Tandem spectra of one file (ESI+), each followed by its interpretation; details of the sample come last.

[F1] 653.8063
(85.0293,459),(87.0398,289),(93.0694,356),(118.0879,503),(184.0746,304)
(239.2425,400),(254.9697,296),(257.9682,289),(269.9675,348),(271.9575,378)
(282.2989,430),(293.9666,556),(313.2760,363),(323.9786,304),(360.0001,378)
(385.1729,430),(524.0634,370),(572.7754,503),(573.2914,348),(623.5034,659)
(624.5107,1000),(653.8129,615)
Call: By mass alone: 93.0694 C7H9+, 85.0293 C4H5O2+. Retention 713 s.

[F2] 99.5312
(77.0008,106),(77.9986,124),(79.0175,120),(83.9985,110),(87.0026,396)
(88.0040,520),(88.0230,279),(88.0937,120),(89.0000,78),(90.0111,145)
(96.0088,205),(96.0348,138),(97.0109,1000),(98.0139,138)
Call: Not annotated. Retention 803 s.

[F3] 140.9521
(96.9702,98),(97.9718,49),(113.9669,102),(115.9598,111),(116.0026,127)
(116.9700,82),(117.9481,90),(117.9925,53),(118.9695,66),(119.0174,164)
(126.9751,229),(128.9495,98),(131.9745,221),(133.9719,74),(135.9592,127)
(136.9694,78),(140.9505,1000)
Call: Likely inorganic or metal-containing ion. Confidence 0.65. Retention 803 s.

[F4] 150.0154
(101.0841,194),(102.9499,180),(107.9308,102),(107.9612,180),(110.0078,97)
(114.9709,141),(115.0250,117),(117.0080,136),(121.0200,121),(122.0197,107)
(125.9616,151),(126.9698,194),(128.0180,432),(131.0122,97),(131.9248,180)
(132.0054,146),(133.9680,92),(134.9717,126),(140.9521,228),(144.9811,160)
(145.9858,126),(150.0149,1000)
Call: Likely inorganic or metal-containing ion. Confidence 0.65. Retention 827 s.

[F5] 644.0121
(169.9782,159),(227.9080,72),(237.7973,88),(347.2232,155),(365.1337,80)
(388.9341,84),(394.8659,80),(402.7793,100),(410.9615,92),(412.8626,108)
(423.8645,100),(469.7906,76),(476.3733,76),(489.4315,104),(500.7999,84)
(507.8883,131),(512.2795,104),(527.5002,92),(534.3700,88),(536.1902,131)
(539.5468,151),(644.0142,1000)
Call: Likely inorganic or metal-containing ion. Confidence 0.65. Retention 884 s.

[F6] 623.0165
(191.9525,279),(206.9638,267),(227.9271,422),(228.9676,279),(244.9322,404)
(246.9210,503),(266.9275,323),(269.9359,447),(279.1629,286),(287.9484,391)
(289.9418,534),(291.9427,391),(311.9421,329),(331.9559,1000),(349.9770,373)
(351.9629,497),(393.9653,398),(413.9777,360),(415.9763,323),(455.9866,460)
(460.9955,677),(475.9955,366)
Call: Likely inorganic or metal-containing ion. Confidence 0.65. Retention 901 s.

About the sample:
Organism or sample type: Mus musculus
Mass spectrometer: Bruker impact HD (Q-TOF)
Time: embryonic day 17.5
Material: fetal liver
Study: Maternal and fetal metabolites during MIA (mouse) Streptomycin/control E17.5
